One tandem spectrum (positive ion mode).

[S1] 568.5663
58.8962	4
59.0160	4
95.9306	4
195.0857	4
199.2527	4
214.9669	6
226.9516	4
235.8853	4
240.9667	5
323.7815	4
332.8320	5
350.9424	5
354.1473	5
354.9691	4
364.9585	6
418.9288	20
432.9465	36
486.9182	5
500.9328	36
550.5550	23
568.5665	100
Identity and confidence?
Best ion formula, uncertain: C36H74NO3+.

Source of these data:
Mass spectrometer: Q Exactive
Preparation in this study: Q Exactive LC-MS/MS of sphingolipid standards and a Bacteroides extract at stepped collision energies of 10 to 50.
Method: MS/MS collision energy 10
Run type: standard
Material: C18 dihydroceramide d18:0/18:0 standard
Dataset: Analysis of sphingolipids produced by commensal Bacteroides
